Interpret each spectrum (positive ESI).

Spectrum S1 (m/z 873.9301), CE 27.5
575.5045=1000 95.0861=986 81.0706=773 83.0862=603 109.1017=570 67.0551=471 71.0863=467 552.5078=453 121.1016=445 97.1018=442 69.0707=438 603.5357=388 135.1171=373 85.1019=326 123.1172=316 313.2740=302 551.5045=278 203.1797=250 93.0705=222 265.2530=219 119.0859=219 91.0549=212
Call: Small ions: 119.0859 C9H11+, 109.1017 C8H13+, 97.1018 C7H13+, 95.0861 C7H11+, 93.0705 C7H9+, 91.0549 C7H7+, 85.1019 C6H13+, 83.0862 C6H11+, 81.0706 C6H9+, 71.0863 C5H11+, 69.0707 C5H9+, 67.0551 C5H7+. Possible markers: 91.0549 (benzyl or tropylium). The spectrum may be mixed. Elutes at 20.4 min.

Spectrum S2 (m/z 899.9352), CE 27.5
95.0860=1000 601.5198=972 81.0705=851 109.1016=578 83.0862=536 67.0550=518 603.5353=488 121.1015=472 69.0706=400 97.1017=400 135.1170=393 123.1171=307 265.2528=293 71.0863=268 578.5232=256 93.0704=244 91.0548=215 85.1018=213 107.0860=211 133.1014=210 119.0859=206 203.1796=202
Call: Small ions: 133.1014 C10H13+, 119.0859 C9H11+, 109.1016 C8H13+, 107.0860 C8H11+, 97.1017 C7H13+, 95.0860 C7H11+, 93.0704 C7H9+, 91.0548 C7H7+, 85.1018 C6H13+, 83.0862 C6H11+, 81.0705 C6H9+, 71.0863 C5H11+, 69.0706 C5H9+, 67.0550 C5H7+. Possible markers: 91.0548 (benzyl or tropylium). The spectrum may be mixed. Elutes at 20.5 min.

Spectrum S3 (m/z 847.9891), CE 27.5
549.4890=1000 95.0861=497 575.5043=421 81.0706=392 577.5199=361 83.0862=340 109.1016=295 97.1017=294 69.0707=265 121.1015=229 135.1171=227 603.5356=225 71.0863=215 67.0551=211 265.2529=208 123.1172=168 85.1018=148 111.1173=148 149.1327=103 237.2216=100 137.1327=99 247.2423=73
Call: Small ions: 137.1327 C10H17+, 111.1173 C8H15+, 109.1016 C8H13+, 97.1017 C7H13+, 95.0861 C7H11+, 85.1018 C6H13+, 83.0862 C6H11+, 81.0706 C6H9+, 71.0863 C5H11+, 69.0707 C5H9+, 67.0551 C5H7+. The spectrum may be mixed. Elutes at 20.5 min.

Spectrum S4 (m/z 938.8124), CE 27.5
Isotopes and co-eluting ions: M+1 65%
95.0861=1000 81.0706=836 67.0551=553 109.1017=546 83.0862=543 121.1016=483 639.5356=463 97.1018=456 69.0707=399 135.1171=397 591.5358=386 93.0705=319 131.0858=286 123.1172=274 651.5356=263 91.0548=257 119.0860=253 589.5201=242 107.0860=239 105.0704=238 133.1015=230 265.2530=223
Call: Tentative composition C60H106NO6+. Elutes at 20.4 min.

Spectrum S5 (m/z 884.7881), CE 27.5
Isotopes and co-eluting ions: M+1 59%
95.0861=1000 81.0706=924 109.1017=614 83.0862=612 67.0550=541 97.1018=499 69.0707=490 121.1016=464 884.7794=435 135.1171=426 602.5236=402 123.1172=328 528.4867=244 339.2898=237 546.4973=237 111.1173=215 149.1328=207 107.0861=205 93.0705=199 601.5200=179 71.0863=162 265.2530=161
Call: Small ions: 111.1173 C8H15+, 109.1017 C8H13+, 107.0861 C8H11+, 97.1018 C7H13+, 95.0861 C7H11+, 93.0705 C7H9+, 83.0862 C6H11+, 81.0706 C6H9+, 71.0863 C5H11+, 69.0707 C5H9+, 67.0550 C5H7+. Elutes at 20.5 min.

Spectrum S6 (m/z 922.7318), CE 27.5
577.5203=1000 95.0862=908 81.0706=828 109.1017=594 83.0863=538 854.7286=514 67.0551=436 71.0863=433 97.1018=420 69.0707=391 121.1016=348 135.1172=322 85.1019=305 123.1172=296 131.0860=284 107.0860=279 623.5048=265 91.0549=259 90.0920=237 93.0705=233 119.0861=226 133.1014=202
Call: Small ions: 133.1014 C10H13+, 131.0860 C10H11+, 119.0861 C9H11+, 109.1017 C8H13+, 107.0860 C8H11+, 97.1018 C7H13+, 95.0862 C7H11+, 93.0705 C7H9+, 91.0549 C7H7+, 90.0920 C4H12NO+, 85.1019 C6H13+, 83.0863 C6H11+, 81.0706 C6H9+, 71.0863 C5H11+, 69.0707 C5H9+, 67.0551 C5H7+. Possible markers: 91.0549 (benzyl or tropylium). The spectrum may be mixed. Elutes at 20.4 min.

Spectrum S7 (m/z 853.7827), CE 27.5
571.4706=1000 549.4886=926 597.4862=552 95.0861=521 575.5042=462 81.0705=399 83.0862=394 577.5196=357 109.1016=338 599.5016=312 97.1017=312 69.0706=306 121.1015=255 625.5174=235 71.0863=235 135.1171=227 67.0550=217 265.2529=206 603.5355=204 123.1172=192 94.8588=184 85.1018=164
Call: Small ions: 109.1016 C8H13+, 97.1017 C7H13+, 95.0861 C7H11+, 85.1018 C6H13+, 83.0862 C6H11+, 81.0705 C6H9+, 71.0863 C5H11+, 69.0706 C5H9+, 67.0550 C5H7+. The spectrum may be mixed. Elutes at 20.5 min.

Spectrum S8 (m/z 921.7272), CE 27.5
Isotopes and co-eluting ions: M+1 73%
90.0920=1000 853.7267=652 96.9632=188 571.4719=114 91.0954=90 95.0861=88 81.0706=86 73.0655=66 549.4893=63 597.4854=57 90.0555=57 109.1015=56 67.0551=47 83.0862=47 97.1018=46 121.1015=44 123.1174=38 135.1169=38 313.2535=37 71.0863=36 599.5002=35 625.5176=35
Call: Small ions: 109.1015 C8H13+, 95.0861 C7H11+, 90.0920 C4H12NO+, 90.0555 C3H8NO2+, 81.0706 C6H9+, 73.0655 C4H9O+. Elutes at 20.5 min.

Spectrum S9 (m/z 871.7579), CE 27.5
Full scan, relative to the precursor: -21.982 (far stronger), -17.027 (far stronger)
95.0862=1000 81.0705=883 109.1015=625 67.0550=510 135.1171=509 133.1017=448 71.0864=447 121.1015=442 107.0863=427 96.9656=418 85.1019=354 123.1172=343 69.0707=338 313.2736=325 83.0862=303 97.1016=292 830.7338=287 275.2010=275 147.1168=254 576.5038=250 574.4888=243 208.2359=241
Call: Composition C55H100NO6+; not identified further. Likely class: Glycerolipids. What was isolated is the M+1 isotope of that ion. Elutes at 20.5 min.

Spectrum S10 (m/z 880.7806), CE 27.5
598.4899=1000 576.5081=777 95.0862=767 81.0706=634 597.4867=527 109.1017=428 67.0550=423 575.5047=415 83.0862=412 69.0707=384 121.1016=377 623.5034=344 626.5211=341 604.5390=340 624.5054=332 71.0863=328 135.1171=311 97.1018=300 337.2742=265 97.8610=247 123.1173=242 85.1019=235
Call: Small ions: 109.1017 C8H13+, 97.1018 C7H13+, 95.0862 C7H11+, 85.1019 C6H13+, 83.0862 C6H11+, 81.0706 C6H9+, 71.0863 C5H11+, 69.0707 C5H9+, 67.0550 C5H7+. The spectrum may be mixed. Elutes at 20.5 min.

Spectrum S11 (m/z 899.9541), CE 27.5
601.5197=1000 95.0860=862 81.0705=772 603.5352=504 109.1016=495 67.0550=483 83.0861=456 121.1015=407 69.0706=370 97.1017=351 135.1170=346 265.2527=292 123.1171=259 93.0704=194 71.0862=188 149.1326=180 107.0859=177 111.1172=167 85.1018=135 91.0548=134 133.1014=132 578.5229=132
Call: Small ions: 133.1014 C10H13+, 111.1172 C8H15+, 109.1016 C8H13+, 107.0859 C8H11+, 97.1017 C7H13+, 95.0860 C7H11+, 93.0704 C7H9+, 91.0548 C7H7+, 85.1018 C6H13+, 83.0861 C6H11+, 81.0705 C6H9+, 71.0862 C5H11+, 69.0706 C5H9+, 67.0550 C5H7+. The spectrum may be mixed. Elutes at 20.5 min.

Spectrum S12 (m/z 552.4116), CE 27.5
95.0862=1000(C7H11+) 57.0708=902(C4H9+) 71.0863=821(C5H11+) 135.1172=795 83.0863=745(C6H11+) 85.1019=509(C6H13+) 81.0706=502(C6H9+) 109.1017=467(C8H13+) 133.0863=462(C6H13O3+) 69.0707=426(C5H9+) 89.0604=352(C4H9O2+) 96.0896=328 97.1018=326(C7H13+) 67.0550=300(C5H7+) 121.1016=235 72.0897=212 110.1050=205 123.1174=203 82.0740=198 84.0897=189 58.0741=159 191.1796=154(C14H23+)
Call: Tentative composition C28H58NO9+. The call may need more than this one scan. Elutes at 20.4 min.
Possible structures for C28H54O9 [M+NH4]+ (probability): CCCCCCCCCCCCCOCCOCCOCCOCCOCCOC(=O)CCC(=O)OC (in silico) 10%; none of these 90%

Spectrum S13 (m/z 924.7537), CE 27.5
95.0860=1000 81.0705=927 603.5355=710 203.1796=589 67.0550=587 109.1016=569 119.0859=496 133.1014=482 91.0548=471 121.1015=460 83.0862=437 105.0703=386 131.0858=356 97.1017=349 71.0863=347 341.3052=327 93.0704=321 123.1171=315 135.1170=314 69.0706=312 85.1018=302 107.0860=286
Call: Small ions: 133.1014 C10H13+, 131.0858 C10H11+, 119.0859 C9H11+, 109.1016 C8H13+, 107.0860 C8H11+, 105.0703 C8H9+, 97.1017 C7H13+, 95.0860 C7H11+, 93.0704 C7H9+, 91.0548 C7H7+, 85.1018 C6H13+, 83.0862 C6H11+, 81.0705 C6H9+, 71.0863 C5H11+, 69.0706 C5H9+, 67.0550 C5H7+. Possible markers: 91.0548 (benzyl or tropylium). The spectrum may be mixed. Elutes at 20.5 min.

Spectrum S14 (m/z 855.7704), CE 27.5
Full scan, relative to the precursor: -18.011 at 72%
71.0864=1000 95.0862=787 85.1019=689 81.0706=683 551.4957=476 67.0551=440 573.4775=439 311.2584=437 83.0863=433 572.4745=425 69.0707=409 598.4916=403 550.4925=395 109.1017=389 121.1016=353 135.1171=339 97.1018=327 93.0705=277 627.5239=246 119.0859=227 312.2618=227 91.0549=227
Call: Small ions: 119.0859 C9H11+, 109.1017 C8H13+, 97.1018 C7H13+, 95.0862 C7H11+, 93.0705 C7H9+, 91.0549 C7H7+, 85.1019 C6H13+, 83.0863 C6H11+, 81.0706 C6H9+, 71.0864 C5H11+, 69.0707 C5H9+, 67.0551 C5H7+. Possible markers: 91.0549 (benzyl or tropylium). Elutes at 20.4 min.

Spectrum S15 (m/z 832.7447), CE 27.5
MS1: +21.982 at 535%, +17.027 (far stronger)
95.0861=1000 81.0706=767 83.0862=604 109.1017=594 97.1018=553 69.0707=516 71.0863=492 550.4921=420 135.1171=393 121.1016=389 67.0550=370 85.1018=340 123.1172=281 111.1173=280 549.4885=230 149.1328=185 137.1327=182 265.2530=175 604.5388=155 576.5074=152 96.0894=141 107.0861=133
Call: Tentative composition C53H99O6+. Elutes at 20.5 min.

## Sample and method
Organism: Homo sapiens
MS platform: Thermo Q Exactive Orbitrap
Clinical group: healthy
Material: adipose tissue
Extract: hexane phase (neutral lipids)
Sample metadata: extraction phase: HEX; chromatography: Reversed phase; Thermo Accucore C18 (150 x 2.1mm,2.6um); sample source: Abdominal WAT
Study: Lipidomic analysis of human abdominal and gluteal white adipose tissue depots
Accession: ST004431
